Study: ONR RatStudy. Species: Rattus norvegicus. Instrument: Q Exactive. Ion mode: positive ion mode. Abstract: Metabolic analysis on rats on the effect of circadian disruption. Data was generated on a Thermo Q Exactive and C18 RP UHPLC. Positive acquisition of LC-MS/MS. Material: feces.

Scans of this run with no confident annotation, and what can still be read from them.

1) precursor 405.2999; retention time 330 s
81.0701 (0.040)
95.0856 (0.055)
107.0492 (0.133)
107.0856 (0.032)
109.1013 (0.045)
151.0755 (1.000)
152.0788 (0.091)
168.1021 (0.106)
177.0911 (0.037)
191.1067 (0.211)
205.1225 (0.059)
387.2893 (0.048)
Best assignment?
[M+H]+ of C25H40O4; a weak lead is 11'-Carboxy-gamma-chromanol, Cc1c(O)cc2c(c1C)OC(C)(CCCC(C)CCCC(C)CCC(=O)O)CC2 or something close to it.
Possible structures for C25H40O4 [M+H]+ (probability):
- 68% 11'-Carboxy-gamma-chromanol, Cc1c(O)cc2c(c1C)OC(C)(CCCC(C)CCCC(C)CCC(=O)O)CC2
- 32% something else
Assigned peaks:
- 387.2893 C25H39O3+ loss of H2O
- 205.1225 C13H17O2+
- 191.1067 C12H15O2+
- 151.0755 C9H11O2+
- 109.1013 C8H13+
- 107.0492 C7H7O+
- 95.0856 C7H11+
- 81.0701 C6H9+

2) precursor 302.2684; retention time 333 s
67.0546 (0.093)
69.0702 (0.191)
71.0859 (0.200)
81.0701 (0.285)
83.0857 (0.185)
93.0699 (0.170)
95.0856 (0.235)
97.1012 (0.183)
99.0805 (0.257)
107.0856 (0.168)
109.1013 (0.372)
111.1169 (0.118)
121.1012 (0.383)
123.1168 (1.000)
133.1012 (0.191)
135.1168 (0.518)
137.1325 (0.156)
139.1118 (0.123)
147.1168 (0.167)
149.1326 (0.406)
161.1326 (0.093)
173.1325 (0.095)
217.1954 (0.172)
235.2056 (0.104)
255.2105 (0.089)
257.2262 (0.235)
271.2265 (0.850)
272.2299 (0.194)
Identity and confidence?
Tentative composition C17H36NO3+.
Assigned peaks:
- 271.2265 C16H31O3+ loss of CH5N
- 235.2056 C16H27O+ loss of CH9NO2
- 217.1954 C16H25+ loss of CH11NO3
- 161.1326 C12H17+ loss of C5H19NO3
- 149.1326 C11H17+ loss of C6H19NO3
- 147.1168 C11H15+ loss of C6H21NO3
- 139.1118 C9H15O+ loss of C8H21NO2
- 137.1325 C10H17+ loss of C7H19NO3
- 135.1168 C10H15+ loss of C7H21NO3
- 133.1012 C10H13+ loss of C7H23NO3
- 123.1168 C9H15+ loss of C8H21NO3
- 111.1169 C8H15+ loss of C9H21NO3
- 109.1013 C8H13+ loss of C9H23NO3
- 107.0856 C8H11+ loss of C9H25NO3
- 99.0805 C6H11O+
- 97.1012 C7H13+
- 95.0856 C7H11+
- 93.0699 C7H9+
- 83.0857 C6H11+
- 81.0701 C6H9+
- 71.0859 C5H11+
- 69.0702 C5H9+
- 67.0546 C5H7+

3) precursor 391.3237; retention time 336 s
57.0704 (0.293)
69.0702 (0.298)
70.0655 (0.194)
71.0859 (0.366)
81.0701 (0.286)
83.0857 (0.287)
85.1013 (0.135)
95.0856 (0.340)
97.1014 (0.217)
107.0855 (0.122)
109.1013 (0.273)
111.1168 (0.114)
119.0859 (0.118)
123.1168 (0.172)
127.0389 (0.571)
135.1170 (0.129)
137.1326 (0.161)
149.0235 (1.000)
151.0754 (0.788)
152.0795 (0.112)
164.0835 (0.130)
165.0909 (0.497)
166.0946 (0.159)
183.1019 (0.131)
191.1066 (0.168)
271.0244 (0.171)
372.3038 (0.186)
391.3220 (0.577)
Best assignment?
Low-mass fragments fit 137.1326 C10H17+, 135.1170 C10H15+, 123.1168 C9H15+, 119.0859 C9H11+, 111.1168 C8H15+, 109.1013 C8H13+, 107.0855 C8H11+, 97.1014 C7H13+, 95.0856 C7H11+, 85.1013 C6H13+, 83.0857 C6H11+, 81.0701 C6H9+, 71.0859 C5H11+, 70.0655 C4H8N+, 69.0702 C5H9+, 57.0704 C4H9+. Possible markers: 70.0655 (proline immonium). No confident formula. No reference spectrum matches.

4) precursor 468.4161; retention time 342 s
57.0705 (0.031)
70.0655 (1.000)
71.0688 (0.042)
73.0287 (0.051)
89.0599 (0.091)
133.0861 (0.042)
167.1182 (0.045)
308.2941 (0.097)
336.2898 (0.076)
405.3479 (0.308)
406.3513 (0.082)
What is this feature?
Low-mass fragments fit 89.0599 C4H9O2+, 73.0287 C3H5O2+, 70.0655 C4H8N+. Possible markers: 70.0655 (proline immonium). Candidate ion formulas, none certain: C27H54N3O3+ (score 0.29, explains 79%). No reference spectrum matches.

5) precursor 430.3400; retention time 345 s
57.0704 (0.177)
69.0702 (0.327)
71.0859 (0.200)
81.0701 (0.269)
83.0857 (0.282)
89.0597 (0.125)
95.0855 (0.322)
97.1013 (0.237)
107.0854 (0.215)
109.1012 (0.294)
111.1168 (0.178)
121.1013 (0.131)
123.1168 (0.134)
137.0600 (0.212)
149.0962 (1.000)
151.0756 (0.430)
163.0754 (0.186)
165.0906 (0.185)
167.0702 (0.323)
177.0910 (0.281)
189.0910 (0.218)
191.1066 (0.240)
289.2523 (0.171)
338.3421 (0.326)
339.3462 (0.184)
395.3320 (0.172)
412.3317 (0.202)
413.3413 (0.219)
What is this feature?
Mass differences fit H2O to 412.3317. Low-mass fragments fit 123.1168 C9H15+, 111.1168 C8H15+, 109.1012 C8H13+, 107.0854 C8H11+, 97.1013 C7H13+, 95.0855 C7H11+, 89.0597 C4H9O2+, 83.0857 C6H11+, 81.0701 C6H9+, 71.0859 C5H11+, 69.0702 C5H9+, 57.0704 C4H9+. Candidate ion formulas, none certain: C26H44N3O2+ (score 0.15, explains 95%). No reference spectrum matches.

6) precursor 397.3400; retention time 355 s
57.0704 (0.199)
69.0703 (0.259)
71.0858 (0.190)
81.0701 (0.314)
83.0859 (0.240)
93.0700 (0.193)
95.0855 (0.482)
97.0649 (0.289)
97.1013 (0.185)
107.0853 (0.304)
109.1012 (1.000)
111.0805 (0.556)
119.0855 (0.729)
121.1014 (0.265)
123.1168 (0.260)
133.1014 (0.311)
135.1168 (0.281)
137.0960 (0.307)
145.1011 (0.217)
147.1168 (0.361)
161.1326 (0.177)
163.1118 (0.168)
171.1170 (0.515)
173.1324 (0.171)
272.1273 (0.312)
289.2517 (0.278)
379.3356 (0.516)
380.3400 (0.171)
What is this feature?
Low-mass fragments fit 173.1324 C13H17+, 171.1170 C13H15+, 161.1326 C12H17+, 147.1168 C11H15+, 145.1011 C11H13+, 135.1168 C10H15+, 133.1014 C10H13+, 123.1168 C9H15+, 119.0855 C9H11+, 109.1012 C8H13+, 107.0853 C8H11+, 97.1013 C7H13+, 95.0855 C7H11+, 93.0700 C7H9+, 83.0859 C6H11+, 81.0701 C6H9+, 71.0858 C5H11+, 69.0703 C5H9+, 57.0704 C4H9+. Candidate ion formulas, none certain: C23H45N2O3+ (score 0.16, explains 90%). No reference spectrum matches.

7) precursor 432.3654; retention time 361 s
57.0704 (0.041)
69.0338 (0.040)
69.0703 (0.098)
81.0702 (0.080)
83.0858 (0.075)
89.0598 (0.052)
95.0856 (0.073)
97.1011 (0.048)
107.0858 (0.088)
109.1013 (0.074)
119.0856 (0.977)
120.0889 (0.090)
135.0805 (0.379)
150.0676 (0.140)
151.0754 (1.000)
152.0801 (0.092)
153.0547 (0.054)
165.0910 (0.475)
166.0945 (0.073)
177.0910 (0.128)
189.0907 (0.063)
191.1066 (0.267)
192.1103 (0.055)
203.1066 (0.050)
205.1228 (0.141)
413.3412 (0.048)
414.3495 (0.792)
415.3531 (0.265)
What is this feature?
Low-mass fragments fit 119.0856 C9H11+, 109.1013 C8H13+, 107.0858 C8H11+, 95.0856 C7H11+, 89.0598 C4H9O2+, 83.0858 C6H11+, 81.0702 C6H9+, 69.0703 C5H9+. No confident formula. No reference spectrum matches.

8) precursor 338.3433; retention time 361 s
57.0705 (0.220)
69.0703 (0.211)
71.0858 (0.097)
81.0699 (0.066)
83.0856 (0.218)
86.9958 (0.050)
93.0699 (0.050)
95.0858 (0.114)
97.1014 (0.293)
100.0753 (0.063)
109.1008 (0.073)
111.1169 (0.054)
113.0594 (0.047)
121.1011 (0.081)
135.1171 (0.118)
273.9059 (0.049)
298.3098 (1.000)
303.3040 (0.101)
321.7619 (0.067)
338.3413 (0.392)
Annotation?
Composition C22H44NO+; not identified further.
Assigned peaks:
- 338.3413 precursor
- 303.3040 C22H39+ loss of H2O + NH3
- 298.3098 C19H40NO+ loss of C3H4
- 135.1171 C10H15+
- 111.1169 C8H15+
- 109.1008 C8H13+
- 100.0753 C5H10NO+
- 97.1014 C7H13+
- 95.0858 C7H11+
- 93.0699 C7H9+
- 83.0856 C6H11+
- 81.0699 C6H9+
- 71.0858 C5H11+
- 69.0703 C5H9+
- 57.0705 C4H9+

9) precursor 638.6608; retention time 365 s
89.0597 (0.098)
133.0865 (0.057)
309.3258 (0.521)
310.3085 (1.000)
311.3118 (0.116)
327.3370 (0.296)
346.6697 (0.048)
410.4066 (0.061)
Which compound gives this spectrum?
Low-mass fragments fit 133.0865 C6H13O3+, 89.0597 C4H9O2+. No confident formula. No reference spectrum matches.

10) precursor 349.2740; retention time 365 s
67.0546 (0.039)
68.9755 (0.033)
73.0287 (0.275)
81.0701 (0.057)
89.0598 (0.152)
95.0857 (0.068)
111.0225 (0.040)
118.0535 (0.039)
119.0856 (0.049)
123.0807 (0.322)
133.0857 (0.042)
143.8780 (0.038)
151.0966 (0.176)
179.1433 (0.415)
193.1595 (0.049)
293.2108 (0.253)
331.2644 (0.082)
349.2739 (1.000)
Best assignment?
C22H37O3+; most likely C22H36O3 as [M+H]+. No structure assigned.
Possible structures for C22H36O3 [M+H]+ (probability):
- 39% 12,15-Epoxy-13,14-dimethyleicosa-10,12,14-trienoic acid, CCCCCc1oc(C=CCCCCCCCCC(=O)O)c(C)c1C
- 61% something else
Assigned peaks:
- 349.2739 precursor
- 331.2644 C22H35O2+ loss of H2O
- 293.2108 C18H29O3+ loss of C4H8
- 193.1595 C13H21O+ loss of C9H16O2
- 179.1433 C12H19O+ loss of C10H18O2
- 123.0807 C8H11O+
- 119.0856 C9H11+
- 95.0857 C7H11+
- 81.0701 C6H9+
- 73.0287 C3H5O2+
- 67.0546 C5H7+

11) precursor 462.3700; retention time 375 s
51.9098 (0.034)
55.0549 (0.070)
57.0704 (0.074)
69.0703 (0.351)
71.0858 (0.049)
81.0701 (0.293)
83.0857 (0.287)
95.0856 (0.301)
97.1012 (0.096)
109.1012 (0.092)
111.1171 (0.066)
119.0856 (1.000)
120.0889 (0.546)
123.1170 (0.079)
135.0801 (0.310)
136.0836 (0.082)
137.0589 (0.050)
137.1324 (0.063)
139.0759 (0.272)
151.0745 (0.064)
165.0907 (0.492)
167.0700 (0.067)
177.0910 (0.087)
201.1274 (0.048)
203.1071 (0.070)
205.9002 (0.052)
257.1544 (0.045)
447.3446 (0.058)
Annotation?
Low-mass fragments fit 137.1324 C10H17+, 123.1170 C9H15+, 119.0856 C9H11+, 111.1171 C8H15+, 109.1012 C8H13+, 97.1012 C7H13+, 95.0856 C7H11+, 83.0857 C6H11+, 81.0701 C6H9+, 69.0703 C5H9+, 57.0704 C4H9+, 55.0549 C4H7+. Candidate ion formulas, none certain: C27H48N3O3+ (score 0.12, explains 100%). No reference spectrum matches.

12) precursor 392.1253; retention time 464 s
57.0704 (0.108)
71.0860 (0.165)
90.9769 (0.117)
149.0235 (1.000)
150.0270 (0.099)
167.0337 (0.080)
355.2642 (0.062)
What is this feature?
Low-mass fragments fit 71.0860 C5H11+, 57.0704 C4H9+. Candidate ion formulas, none certain: C16H21F3N3O3S+ (score 0.21, explains 73%). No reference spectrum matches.
